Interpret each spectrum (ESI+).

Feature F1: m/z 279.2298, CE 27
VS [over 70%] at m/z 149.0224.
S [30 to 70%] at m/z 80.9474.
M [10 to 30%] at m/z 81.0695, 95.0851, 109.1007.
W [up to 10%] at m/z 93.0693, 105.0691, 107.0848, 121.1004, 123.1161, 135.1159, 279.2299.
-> The ion is C18H31O2+. Some main peaks are unassigned, so the spectrum may be mixed. RT = 6.6 min

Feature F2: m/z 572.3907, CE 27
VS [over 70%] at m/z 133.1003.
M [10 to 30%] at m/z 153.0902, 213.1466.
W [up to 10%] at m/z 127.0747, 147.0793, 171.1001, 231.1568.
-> Likely formula C34H50O6 ([M+NH4]+, ion C34H54NO6+). RT = 6.6 min.
Fragment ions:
127.0747 C7H11O2+
133.1003 C10H13+
147.0793 C10H11O+
153.0902 C9H13O2+
171.1001 C9H15O3+
213.1466 C12H21O3+
231.1568 C12H23O4+

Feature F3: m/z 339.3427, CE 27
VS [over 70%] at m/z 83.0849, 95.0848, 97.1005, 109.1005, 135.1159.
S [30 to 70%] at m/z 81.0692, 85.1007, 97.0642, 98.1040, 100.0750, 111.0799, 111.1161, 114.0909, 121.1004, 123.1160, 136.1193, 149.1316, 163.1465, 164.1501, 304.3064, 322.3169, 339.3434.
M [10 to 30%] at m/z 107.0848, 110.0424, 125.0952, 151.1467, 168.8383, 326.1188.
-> A weak lead: FA 22:1 amide, C22H43NO, [M+H]+. What was isolated is the M+1 isotope of that ion. RT = 6.6 min

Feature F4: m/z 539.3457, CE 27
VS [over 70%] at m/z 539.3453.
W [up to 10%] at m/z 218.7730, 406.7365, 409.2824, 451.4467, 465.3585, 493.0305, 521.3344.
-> Tentative composition C32H52KO4+. This ion alone may not settle the call. RT = 6.6 min

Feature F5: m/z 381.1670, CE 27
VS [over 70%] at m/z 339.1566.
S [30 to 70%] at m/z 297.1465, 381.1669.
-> Tentative composition C23H25O5+. This scan alone may not settle the call. RT = 6.6 min.
Fragment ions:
297.1465 C19H21O3+ (C4H4O2 lost)
339.1566 C21H23O4+ (C2H2O lost)
381.1669 C23H25O5+ (precursor)

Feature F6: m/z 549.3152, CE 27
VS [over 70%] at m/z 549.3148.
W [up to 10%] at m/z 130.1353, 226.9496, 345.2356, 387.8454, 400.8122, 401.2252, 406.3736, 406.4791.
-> Tentative composition C32H46NaO6+. This ion alone may not settle the call. RT = 6.6 min

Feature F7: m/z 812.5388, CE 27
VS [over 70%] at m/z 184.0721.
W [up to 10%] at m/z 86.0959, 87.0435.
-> Tentative composition C44H79NO10P+. RT = 6.6 min.
Fragment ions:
86.0959 C5H12N+
87.0435 C4H7O2+
184.0721 C5H15NO4P+

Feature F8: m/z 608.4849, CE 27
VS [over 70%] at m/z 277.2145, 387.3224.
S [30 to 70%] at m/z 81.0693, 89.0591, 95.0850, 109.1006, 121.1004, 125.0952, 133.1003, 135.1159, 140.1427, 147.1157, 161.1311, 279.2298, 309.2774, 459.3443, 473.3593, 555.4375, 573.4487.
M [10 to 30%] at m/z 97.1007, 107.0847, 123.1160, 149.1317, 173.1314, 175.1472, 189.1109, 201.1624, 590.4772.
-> Tentative composition C36H66NO6+. This ion alone may not settle the call. RT = 6.7 min.
Fragment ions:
81.0693 C6H9+
95.0850 C7H11+
97.1007 C7H13+
107.0847 C8H11+
109.1006 C8H13+
121.1004 C9H13+
123.1160 C9H15+
125.0952 C8H13O+
133.1003 C10H13+
135.1159 C10H15+
147.1157 C11H15+
149.1317 C11H17+
161.1311 C12H17+
173.1314 C13H17+
175.1472 C13H19+
189.1109 C9H17O4+
201.1624 C15H21+
277.2145 C18H29O2+
279.2298 C18H31O2+
309.2774 C20H37O2+
387.3224 C26H43O2+
555.4375 C36H59O4+ (2 H2O + NH3 lost)
573.4487 C36H61O5+ (H2O + NH3 lost)
590.4772 C36H64NO5+ (H2O lost)

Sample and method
Organism: Helicoverpa armigera
MS platform: Thermo Fusion Tribrid Orbitrap
Method: positive mode
Treatment: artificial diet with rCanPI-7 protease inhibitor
Medium: artificial diet
Time: mid response (12-24 h)
Material: whole larvae
Sample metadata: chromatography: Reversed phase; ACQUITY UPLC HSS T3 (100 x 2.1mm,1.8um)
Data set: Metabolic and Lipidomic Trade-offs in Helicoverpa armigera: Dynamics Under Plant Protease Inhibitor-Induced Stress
